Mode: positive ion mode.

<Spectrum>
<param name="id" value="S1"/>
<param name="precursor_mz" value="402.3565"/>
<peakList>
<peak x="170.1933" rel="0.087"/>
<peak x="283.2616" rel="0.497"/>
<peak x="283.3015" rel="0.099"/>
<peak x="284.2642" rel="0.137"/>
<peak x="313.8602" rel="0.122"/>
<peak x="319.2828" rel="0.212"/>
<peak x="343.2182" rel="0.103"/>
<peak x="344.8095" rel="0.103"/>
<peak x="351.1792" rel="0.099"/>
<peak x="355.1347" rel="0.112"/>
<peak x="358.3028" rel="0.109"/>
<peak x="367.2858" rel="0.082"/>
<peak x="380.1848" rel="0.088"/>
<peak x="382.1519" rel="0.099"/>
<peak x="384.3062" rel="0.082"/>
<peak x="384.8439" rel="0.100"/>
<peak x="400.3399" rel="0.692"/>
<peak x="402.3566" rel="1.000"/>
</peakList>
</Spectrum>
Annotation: Composition C23H48NO4+; not identified further. This scan alone may not settle the call. Elutes at 6.1 min.

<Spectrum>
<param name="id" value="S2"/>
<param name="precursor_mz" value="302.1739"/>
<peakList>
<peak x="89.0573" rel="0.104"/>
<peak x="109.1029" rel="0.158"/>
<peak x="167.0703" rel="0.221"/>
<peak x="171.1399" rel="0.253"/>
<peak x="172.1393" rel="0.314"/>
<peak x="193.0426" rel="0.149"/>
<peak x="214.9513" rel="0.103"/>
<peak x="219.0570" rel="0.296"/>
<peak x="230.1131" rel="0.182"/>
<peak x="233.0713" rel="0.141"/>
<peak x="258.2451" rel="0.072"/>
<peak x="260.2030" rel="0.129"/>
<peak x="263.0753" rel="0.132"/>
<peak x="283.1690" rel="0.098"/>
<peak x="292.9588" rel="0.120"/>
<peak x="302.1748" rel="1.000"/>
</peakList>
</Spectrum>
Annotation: Small ions: 171.1399 C10H19O2+, 109.1029 C8H13+. Elutes at 6.9 min.

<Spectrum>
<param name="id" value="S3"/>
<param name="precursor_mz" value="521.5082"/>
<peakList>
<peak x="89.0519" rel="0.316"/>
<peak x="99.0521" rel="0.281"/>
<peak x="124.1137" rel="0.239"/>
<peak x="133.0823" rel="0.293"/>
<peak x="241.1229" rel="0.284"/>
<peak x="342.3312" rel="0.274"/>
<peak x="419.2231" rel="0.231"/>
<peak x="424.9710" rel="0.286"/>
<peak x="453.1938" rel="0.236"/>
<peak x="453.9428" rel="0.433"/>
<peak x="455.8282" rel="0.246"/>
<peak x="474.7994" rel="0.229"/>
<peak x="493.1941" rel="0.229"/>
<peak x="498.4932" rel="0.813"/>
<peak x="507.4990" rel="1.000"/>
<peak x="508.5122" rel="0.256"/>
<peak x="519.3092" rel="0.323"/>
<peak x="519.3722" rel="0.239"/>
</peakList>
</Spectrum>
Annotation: Small ions: 124.1137 C8H14N+. Elutes at 6.2 min.

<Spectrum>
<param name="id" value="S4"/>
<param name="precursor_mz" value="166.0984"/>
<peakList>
<peak x="121.0767" rel="0.122" ann="C7H9N2+ (loss of CH3NO)"/>
<peak x="124.0998" rel="0.140"/>
<peak x="149.0825" rel="0.185"/>
<peak x="166.0993" rel="1.000" ann="C8H12N3O+ (precursor)"/>
</peakList>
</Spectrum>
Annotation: C8H12N3O+; most likely C8H11N3O as [M+H]+. No structure assigned. This scan alone may not settle the call. Elutes at 9.4 min.

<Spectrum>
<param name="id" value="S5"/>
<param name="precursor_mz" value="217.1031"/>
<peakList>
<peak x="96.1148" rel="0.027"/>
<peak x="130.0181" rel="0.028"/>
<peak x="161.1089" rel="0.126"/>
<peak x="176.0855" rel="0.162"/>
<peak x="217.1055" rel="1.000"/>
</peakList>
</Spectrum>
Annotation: Reads as inorganic or metal-containing ion. This scan alone may not settle the call. Elutes at 9.0 min.

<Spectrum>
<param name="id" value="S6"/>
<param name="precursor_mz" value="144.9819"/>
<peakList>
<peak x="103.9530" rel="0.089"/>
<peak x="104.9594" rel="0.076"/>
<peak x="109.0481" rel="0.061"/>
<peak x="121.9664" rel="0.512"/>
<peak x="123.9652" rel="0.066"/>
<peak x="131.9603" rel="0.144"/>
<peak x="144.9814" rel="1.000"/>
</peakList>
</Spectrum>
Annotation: Reads as inorganic or metal-containing ion. Elutes at 9.8 min.

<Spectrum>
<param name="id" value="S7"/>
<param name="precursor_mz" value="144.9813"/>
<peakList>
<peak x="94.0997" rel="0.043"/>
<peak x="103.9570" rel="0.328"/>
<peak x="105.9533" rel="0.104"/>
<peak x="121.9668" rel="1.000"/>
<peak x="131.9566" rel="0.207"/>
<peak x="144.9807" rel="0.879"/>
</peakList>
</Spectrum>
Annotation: Reads as inorganic or metal-containing ion. Elutes at 9.2 min.

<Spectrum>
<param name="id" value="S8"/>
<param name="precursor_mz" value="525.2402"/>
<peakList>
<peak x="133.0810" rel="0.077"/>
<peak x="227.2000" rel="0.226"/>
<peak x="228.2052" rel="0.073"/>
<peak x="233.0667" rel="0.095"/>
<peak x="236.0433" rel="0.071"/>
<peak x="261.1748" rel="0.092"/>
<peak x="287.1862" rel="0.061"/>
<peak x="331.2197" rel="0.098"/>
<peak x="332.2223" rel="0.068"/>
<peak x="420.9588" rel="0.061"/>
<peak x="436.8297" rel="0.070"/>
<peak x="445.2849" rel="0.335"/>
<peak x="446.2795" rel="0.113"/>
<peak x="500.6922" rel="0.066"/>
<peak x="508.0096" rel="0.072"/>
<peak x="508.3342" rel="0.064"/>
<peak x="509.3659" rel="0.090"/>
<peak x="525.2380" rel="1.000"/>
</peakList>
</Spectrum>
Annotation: Mass differences fit SO3 to 445.2849. Elutes at 6.3 min.

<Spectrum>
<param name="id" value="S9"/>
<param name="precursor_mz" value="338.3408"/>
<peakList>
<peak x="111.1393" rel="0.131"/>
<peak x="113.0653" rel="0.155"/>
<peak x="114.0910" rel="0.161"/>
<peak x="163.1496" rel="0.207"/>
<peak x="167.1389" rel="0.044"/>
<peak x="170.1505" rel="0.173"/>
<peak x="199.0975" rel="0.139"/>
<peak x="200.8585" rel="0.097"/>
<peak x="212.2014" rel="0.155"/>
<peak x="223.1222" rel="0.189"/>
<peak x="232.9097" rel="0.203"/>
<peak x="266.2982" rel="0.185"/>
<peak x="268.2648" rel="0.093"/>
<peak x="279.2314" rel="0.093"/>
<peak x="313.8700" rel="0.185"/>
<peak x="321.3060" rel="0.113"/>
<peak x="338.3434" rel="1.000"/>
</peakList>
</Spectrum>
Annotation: Composition C22H44NO+; not identified further. This scan alone may not settle the call. Elutes at 8.4 min.

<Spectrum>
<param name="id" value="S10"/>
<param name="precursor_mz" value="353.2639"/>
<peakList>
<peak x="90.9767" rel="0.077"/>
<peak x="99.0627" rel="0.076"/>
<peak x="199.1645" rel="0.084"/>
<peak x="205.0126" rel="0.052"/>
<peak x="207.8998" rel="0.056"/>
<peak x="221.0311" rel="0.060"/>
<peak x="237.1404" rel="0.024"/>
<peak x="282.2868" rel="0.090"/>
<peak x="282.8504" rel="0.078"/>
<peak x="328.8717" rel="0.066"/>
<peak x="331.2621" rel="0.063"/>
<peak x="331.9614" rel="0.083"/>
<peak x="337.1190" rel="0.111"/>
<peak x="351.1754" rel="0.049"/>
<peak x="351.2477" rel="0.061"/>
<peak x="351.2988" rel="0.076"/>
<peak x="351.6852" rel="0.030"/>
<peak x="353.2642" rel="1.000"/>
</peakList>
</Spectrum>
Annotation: Composition C19H38NaO4+; not identified further. This ion alone may not settle the call. Elutes at 7.1 min.

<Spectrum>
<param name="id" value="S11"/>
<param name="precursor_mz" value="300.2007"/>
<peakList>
<peak x="133.0856" rel="0.614" ann="C6H13O3+"/>
<peak x="242.8526" rel="0.181"/>
<peak x="251.8876" rel="0.184"/>
<peak x="255.1385" rel="0.168"/>
<peak x="257.0640" rel="0.163"/>
<peak x="279.9048" rel="0.339"/>
<peak x="283.1755" rel="1.000" ann="C12H27O7+ (loss of NH3)"/>
<peak x="283.8305" rel="0.083"/>
<peak x="284.1807" rel="0.329"/>
<peak x="298.1967" rel="0.189"/>
</peakList>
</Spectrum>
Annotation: Likely Hexaethylene glycol, OCCOCCOCCOCCOCCOCCO (C12H26O7, [M+NH4]+). This scan alone may not settle the call. Elutes at 9.5 min.
Possible structures for C12H26O7 [M+NH4]+ (probability): Hexaethylene glycol, OCCOCCOCCOCCOCCOCCO 74%; something else 26%

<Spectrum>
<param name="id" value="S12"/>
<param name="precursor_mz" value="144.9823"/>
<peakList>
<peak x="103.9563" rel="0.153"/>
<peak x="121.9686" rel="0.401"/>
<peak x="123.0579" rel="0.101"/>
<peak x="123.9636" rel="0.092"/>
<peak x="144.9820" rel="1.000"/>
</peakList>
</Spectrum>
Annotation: Best ion formula, uncertain: C5H2N2NaS+. This scan alone may not settle the call. Elutes at 9.1 min.

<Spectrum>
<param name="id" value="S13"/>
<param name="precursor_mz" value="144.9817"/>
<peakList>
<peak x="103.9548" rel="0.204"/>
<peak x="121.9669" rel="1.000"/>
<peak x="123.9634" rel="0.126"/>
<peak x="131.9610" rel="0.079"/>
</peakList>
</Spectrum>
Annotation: Reads as inorganic or metal-containing ion. Elutes at 9.7 min.

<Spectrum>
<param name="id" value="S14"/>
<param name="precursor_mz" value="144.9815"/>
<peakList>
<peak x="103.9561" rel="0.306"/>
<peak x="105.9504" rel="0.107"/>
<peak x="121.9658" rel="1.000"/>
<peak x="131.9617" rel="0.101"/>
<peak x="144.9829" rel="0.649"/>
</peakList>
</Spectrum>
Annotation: Reads as inorganic or metal-containing ion. Elutes at 9.1 min.

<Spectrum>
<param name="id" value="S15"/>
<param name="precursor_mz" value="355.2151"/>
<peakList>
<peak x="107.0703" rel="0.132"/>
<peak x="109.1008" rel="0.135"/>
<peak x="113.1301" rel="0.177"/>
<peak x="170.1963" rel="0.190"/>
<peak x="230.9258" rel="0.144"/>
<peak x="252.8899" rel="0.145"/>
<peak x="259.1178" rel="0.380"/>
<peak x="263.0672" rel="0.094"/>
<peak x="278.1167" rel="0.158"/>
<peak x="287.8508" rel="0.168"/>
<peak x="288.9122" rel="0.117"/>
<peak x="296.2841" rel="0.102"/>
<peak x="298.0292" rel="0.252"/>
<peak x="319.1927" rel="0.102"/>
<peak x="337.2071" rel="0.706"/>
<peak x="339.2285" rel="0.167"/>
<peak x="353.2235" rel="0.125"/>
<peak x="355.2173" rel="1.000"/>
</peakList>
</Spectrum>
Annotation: Best ion formula, uncertain: C16H35O6S+. This scan alone may not settle the call. Elutes at 6.1 min.

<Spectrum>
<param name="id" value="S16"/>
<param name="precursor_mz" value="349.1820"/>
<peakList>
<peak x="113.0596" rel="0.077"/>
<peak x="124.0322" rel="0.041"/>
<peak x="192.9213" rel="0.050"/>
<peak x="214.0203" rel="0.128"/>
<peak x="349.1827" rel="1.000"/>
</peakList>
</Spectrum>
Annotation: Best ion formula, uncertain: C18H23F2N4O+. This scan alone may not settle the call. Elutes at 9.3 min.

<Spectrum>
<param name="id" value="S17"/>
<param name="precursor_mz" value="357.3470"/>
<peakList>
<peak x="103.0594" rel="0.032"/>
<peak x="130.0502" rel="0.117"/>
<peak x="130.0687" rel="0.027"/>
<peak x="137.1294" rel="0.052"/>
<peak x="148.0600" rel="0.138"/>
<peak x="193.9476" rel="0.032"/>
<peak x="201.0459" rel="0.022"/>
<peak x="215.8800" rel="0.039"/>
<peak x="223.0993" rel="0.024"/>
<peak x="251.9067" rel="0.027"/>
<peak x="272.8894" rel="0.026"/>
<peak x="296.2960" rel="1.000" ann="C19H38NO+ (loss of C2H7NO)"/>
<peak x="297.2961" rel="0.147"/>
<peak x="355.1414" rel="0.040"/>
<peak x="355.2966" rel="0.045"/>
<peak x="357.3463" rel="0.562" ann="C21H45N2O2+ (precursor)"/>
</peakList>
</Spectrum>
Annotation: C21H45N2O2+; most likely C21H44N2O2 as [M+H]+. No structure assigned. This scan alone may not settle the call. Elutes at 5.9 min.
Possible structures for C21H44N2O2 [M+H]+ (probability): 3-(hexadecanoylamino)-N,N-dimethylpropan-1-amine oxide, CCCCCCCCCCCCCCCC(=O)NCCC[N+](C)(C)[O-] 39%; something else 61%

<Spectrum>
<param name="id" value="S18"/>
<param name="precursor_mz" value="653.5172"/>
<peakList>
<peak x="130.1226" rel="0.072"/>
<peak x="131.1066" rel="1.000" ann="C7H15O2+"/>
<peak x="145.1242" rel="0.215" ann="C8H17O2+"/>
<peak x="149.1160" rel="0.163" ann="C7H17O3+"/>
<peak x="203.1674" rel="0.792"/>
<peak x="217.1786" rel="0.143" ann="C12H25O3+"/>
<peak x="221.1720" rel="0.161"/>
<peak x="275.2176" rel="0.352"/>
<peak x="276.2175" rel="0.092"/>
<peak x="289.2388" rel="0.116" ann="C16H33O4+"/>
<peak x="309.2795" rel="0.071" ann="C20H37O2+"/>
<peak x="311.2978" rel="0.207" ann="C20H39O2+"/>
<peak x="347.2781" rel="0.332" ann="C19H39O5+"/>
<peak x="348.2884" rel="0.210"/>
<peak x="361.2953" rel="0.094" ann="C20H41O5+"/>
<peak x="365.2886" rel="0.296" ann="C19H41O6+"/>
<peak x="419.3379" rel="0.154" ann="C23H47O6+"/>
<peak x="653.5146" rel="0.424" ann="C35H73O10+ (precursor)"/>
</peakList>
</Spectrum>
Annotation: Best ion formula, uncertain: C35H73O10+. Elutes at 7.6 min.

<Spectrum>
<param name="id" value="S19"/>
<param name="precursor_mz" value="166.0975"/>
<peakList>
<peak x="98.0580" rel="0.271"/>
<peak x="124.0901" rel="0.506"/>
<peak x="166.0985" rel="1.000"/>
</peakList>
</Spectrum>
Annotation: Composition C8H12N3O+; not identified further. This scan alone may not settle the call. Elutes at 9.4 min.

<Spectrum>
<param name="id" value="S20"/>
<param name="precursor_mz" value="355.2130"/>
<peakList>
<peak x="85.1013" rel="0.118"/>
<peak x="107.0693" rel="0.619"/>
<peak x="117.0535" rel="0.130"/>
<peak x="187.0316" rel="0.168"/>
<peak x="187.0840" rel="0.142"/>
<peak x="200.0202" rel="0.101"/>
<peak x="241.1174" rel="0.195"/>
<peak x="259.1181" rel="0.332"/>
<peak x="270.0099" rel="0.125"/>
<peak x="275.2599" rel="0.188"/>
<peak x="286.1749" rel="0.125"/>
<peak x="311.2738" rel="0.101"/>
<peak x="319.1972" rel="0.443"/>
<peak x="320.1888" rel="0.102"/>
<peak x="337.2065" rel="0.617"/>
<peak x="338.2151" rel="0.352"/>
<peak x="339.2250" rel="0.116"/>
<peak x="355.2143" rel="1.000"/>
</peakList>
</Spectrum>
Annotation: Best ion formula, uncertain: C16H35O6S+. This scan alone may not settle the call. Elutes at 6.1 min.

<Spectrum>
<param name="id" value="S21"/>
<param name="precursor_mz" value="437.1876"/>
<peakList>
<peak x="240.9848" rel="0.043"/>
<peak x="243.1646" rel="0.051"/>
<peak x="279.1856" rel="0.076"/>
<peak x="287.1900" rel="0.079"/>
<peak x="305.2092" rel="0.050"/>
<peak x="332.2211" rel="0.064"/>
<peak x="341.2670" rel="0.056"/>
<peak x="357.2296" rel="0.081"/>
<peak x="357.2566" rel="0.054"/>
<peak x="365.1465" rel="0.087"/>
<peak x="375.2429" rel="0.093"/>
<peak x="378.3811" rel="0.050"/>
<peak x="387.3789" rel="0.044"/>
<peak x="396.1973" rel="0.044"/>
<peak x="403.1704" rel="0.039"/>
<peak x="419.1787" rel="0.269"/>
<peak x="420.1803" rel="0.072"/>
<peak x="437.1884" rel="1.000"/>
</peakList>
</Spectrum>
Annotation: Mass differences fit H2O to 419.1787, SO3 to 357.2296. Elutes at 6.1 min.

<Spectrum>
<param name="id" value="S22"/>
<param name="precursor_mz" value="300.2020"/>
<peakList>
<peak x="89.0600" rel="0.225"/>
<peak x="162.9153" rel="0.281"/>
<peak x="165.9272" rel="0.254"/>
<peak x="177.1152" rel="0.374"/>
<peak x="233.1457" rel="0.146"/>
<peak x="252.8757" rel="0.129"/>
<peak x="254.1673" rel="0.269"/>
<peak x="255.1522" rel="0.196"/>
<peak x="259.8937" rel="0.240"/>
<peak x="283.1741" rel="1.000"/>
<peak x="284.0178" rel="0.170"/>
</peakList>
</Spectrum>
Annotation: Composition C12H30NO7+; not identified further. This scan alone may not settle the call. Some main peaks are unassigned, so the spectrum may be mixed. Elutes at 9.3 min.

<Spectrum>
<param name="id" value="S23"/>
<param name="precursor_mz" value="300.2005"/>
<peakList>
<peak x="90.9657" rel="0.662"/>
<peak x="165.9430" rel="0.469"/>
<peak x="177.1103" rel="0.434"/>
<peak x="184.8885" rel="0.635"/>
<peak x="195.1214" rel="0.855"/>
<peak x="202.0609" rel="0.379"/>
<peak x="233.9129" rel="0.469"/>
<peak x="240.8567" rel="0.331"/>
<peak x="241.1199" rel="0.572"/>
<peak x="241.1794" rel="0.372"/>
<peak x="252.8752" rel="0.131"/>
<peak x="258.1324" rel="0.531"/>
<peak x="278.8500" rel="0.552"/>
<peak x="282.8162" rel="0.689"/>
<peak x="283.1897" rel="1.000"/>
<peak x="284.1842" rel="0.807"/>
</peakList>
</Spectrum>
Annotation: Best ion formula, uncertain: C12H30NO7+. This scan alone may not settle the call. Some main peaks are unassigned, so the spectrum may be mixed. Elutes at 9.6 min.

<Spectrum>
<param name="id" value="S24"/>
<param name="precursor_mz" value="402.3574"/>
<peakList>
<peak x="85.0282" rel="0.041" ann="C4H5O2+"/>
<peak x="199.1697" rel="0.045" ann="C12H23O2+"/>
<peak x="214.0043" rel="0.048"/>
<peak x="216.1248" rel="0.042"/>
<peak x="235.8774" rel="0.071"/>
<peak x="253.1921" rel="0.038"/>
<peak x="283.2643" rel="1.000" ann="C18H35O2+"/>
<peak x="284.2667" rel="0.183"/>
<peak x="298.9008" rel="0.041"/>
<peak x="319.1662" rel="0.037"/>
<peak x="337.2032" rel="0.073"/>
<peak x="342.2635" rel="0.047"/>
<peak x="345.1944" rel="0.069"/>
<peak x="346.1416" rel="0.039"/>
<peak x="355.2153" rel="0.095"/>
<peak x="400.1908" rel="0.067"/>
<peak x="400.3399" rel="0.576"/>
<peak x="402.3616" rel="0.875" ann="C23H48NO4+ (precursor)"/>
</peakList>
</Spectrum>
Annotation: [M]+ of C23H48NO4; a weak lead is 2-hexadecanoyloxyethyl-bis(2-hydroxyethyl)-methylazanium, CCCCCCCCCCCCCCCC(=O)OCC[N+](C)(CCO)CCO or something close to it. This scan alone may not settle the call. Elutes at 6.1 min.
Possible structures (probability): 2-hexadecanoyloxyethyl-bis(2-hydroxyethyl)-methylazanium, CCCCCCCCCCCCCCCC(=O)OCC[N+](C)(CCO)CCO as [M]+ 64%; 2-[2-[2-(methylamino)ethoxy]ethoxy]ethyl hexadecanoate, CCCCCCCCCCCCCCCC(=O)OCCOCCOCCNC as [M+H]+ 3%; something else 33%

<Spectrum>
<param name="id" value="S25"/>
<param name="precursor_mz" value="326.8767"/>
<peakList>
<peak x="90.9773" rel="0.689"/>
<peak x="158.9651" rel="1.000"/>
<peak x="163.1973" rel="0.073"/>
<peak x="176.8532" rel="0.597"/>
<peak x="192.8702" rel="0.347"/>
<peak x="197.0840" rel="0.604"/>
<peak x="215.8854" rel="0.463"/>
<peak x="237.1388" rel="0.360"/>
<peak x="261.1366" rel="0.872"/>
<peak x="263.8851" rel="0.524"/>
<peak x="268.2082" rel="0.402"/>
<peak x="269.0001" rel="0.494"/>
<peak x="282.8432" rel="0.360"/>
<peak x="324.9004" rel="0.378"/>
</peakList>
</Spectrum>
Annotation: Reads as inorganic or metal-containing ion. This scan alone may not settle the call. Elutes at 9.4 min.

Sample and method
Sample origin: Homo sapiens
MS platform: maXis
Preparation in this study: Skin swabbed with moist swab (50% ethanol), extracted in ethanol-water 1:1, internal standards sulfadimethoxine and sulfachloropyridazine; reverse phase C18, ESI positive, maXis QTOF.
Sample: material: facial skin swab; method: C18 reverse phase, ESI positive, maXis; clinical group: healthy; extract: ethanol-water 1:1
Data set: Shiseido skin samples
Keywords: skin, beauty products
Accession: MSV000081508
